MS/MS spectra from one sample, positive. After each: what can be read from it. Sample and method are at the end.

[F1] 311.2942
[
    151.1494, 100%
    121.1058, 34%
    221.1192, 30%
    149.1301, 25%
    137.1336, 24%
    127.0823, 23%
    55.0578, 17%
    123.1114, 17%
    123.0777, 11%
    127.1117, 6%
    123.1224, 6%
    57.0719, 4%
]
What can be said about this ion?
Ion formula C20H39O2+; adduct and structure open. Eluted at 1.7 min.

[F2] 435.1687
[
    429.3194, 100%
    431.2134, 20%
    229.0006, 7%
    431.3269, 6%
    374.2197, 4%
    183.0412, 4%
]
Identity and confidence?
Tentative composition C19H33O7P2+. A better scan would help confirm this. Much of the strong signal is not assigned to this ion. Eluted at 1.7 min.

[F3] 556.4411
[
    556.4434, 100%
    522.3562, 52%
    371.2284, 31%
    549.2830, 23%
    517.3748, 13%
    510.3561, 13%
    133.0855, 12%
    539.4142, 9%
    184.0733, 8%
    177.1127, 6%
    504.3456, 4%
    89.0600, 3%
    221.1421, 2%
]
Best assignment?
Likely formula C28H58O9 ([M+NH4]+, ion C28H62NO9+). Eluted at 1.7 min.

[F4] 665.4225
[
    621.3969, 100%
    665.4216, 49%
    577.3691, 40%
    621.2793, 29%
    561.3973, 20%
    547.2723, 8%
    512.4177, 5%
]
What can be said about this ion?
Tentative composition C32H66KO11+. This ion alone may not settle the call. Eluted at 1.6 min.
Peak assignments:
665.4216 precursor
621.3969 C30H62KO10+ (loss of C2H4O)
577.3691 C28H58KO9+ (loss of C4H8O2)
561.3973 C30H57O9+

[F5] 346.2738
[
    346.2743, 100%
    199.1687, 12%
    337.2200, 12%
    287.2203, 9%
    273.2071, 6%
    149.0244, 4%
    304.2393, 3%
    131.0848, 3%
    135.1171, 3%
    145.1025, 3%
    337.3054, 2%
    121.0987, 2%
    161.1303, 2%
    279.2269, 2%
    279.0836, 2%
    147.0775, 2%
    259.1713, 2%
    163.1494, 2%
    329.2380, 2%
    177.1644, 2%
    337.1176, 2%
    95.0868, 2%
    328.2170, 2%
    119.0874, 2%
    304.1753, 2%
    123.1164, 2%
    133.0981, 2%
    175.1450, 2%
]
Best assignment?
Tentative composition C22H36NO2+. Eluted at 1.6 min.

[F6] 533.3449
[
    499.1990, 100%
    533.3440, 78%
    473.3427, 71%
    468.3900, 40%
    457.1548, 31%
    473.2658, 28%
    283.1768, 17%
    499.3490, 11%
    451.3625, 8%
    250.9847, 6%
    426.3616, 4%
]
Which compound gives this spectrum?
Tentative composition C26H54KO8+. This ion alone may not settle the call. Much of the strong signal is not assigned to this ion. Eluted at 1.6 min.

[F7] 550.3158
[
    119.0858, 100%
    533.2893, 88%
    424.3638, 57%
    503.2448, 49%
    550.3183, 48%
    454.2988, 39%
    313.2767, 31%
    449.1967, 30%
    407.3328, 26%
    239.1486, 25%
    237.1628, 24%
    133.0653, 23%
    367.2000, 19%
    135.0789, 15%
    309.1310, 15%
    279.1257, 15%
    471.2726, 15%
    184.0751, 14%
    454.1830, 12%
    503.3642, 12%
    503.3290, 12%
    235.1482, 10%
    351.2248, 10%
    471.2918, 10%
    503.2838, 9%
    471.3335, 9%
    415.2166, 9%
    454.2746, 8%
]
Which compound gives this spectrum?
Neutral losses: NH3 to 533.2893. Small ions: 119.0858 C9H11+. No formula scored well. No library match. Eluted at 1.7 min.

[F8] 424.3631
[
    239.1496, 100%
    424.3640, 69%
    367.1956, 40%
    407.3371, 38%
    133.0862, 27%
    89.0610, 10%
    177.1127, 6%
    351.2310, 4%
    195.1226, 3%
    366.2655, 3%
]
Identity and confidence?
Likely Laureth-5, CCCCCCCCCCCCOCCOCCOCCOCCOCCO or a close isomer (C22H46O6, [M+NH4]+). Likely class: Organooxygen compounds. Eluted at 1.6 min.
Peak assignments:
424.3640 precursor
407.3371 C22H47O6+ (loss of NH3)
239.1496 C10H23O6+
Ranked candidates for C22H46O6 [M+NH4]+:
Laureth-5, CCCCCCCCCCCCOCCOCCOCCOCCOCCO, p=0.76
CCCCCCCCCCC(C)OCCOCCOCCOCCOCCO, p=0.04
other, p=0.20

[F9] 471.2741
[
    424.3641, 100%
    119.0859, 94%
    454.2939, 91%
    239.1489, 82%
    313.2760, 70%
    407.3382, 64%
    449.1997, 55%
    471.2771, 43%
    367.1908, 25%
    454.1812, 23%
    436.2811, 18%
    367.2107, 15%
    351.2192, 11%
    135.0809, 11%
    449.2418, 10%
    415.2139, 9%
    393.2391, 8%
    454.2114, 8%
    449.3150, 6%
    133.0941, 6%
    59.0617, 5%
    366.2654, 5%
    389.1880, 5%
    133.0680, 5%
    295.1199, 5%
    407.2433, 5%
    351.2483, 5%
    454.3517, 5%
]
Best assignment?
Small ions: 135.0809 C9H11O+, 119.0859 C9H11+. No formula scored well. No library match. Eluted at 1.6 min.

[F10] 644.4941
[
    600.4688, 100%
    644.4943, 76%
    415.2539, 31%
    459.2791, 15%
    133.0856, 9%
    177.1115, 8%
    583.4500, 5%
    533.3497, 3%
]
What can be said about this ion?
Likely formula C32H66O11 ([M+NH4]+, ion C32H70NO11+). Eluted at 1.6 min.

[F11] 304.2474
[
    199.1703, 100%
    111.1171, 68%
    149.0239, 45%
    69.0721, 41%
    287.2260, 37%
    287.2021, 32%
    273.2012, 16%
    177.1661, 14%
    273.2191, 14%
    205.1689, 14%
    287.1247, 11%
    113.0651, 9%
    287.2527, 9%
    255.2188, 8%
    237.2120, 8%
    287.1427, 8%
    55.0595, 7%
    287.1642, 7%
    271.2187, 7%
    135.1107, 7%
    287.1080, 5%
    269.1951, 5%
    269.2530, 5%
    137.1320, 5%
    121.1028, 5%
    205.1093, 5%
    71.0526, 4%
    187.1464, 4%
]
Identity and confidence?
Tentative composition C16H34NO4+. Eluted at 1.6 min.

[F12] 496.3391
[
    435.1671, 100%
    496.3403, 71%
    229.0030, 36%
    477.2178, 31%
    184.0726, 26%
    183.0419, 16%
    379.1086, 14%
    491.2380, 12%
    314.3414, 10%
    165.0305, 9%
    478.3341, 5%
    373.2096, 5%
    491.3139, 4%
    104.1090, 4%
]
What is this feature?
Ion formula C24H51NO7P+; adduct and structure open. A better scan would help confirm this. Eluted at 1.7 min.

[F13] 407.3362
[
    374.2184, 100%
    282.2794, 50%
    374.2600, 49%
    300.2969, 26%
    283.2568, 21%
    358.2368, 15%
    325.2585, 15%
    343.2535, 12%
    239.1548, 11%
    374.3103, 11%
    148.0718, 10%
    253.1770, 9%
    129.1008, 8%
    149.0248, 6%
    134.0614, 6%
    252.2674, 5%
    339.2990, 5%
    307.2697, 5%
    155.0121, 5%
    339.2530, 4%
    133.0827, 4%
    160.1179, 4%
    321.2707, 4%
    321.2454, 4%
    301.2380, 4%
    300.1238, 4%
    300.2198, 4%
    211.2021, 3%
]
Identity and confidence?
Tentative composition C22H47O6+. A better scan would help confirm this. Much of the strong signal is not assigned to this ion. Eluted at 1.7 min.

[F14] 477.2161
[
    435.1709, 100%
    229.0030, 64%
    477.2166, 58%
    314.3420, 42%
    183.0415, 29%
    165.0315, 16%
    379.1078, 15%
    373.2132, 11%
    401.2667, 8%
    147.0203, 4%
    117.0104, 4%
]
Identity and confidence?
Tentative composition C22H39O7P2+. Eluted at 1.7 min.
Peak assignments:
477.2166 precursor
435.1709 C19H33O7P2+ (loss of C3H6)
379.1078 C15H25O7P2+ (loss of C7H14)
229.0030 C5H11O6P2+
165.0315 C5H10O4P+
147.0203 C5H8O3P+

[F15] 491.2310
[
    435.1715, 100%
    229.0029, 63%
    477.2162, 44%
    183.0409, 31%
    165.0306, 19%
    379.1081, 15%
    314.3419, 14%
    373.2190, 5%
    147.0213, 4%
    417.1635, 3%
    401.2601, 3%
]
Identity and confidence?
Tentative composition C23H41O7P2+. Eluted at 1.7 min.
Peak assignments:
477.2162 C22H39O7P2+ (loss of CH2)
435.1715 C19H33O7P2+ (loss of C4H8)
379.1081 C15H25O7P2+
229.0029 C5H11O6P2+
165.0306 C5H10O4P+
147.0213 C5H8O3P+

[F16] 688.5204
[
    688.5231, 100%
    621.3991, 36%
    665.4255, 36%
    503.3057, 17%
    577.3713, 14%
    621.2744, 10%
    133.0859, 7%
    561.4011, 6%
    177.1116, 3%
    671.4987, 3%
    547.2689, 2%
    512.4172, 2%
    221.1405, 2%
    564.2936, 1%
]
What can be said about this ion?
Tentative composition C34H74NO12+. A better scan would help confirm this. Eluted at 1.6 min.

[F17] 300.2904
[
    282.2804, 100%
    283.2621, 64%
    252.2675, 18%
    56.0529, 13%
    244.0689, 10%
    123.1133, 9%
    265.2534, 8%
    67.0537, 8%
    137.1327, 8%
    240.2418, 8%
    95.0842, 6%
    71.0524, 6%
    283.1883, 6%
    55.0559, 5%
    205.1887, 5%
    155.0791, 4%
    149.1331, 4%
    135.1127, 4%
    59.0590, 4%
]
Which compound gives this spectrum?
Likely formula C18H37NO2 ([M+H]+, ion C18H38NO2+). Eluted at 1.7 min.
Peak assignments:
283.2621 C18H35O2+ (loss of NH3)
282.2804 C18H36NO+ (loss of H2O)
265.2534 C18H33O+ (loss of H2O + NH3)
252.2675 C17H34N+ (loss of CH4O2)
149.1331 C11H17+
137.1327 C10H17+
67.0537 C5H7+

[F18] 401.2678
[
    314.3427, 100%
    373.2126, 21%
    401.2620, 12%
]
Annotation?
Tentative composition C20H42KO5+. This ion alone may not settle the call. Much of the strong signal is not assigned to this ion. Eluted at 1.7 min.

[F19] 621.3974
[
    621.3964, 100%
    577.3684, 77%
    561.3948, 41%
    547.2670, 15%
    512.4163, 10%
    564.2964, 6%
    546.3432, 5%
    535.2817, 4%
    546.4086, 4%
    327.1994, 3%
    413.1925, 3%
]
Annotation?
Tentative composition C33H58NaO9+. Eluted at 1.6 min.
Peak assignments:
621.3964 precursor
577.3684 C31H54NaO8+ (loss of C2H4O)

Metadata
Organism: Mus musculus
This injection: genotype: Abca1/Abcg1 double knockout, cone specific; time: 1 year old; material: retinal tissue
Dataset: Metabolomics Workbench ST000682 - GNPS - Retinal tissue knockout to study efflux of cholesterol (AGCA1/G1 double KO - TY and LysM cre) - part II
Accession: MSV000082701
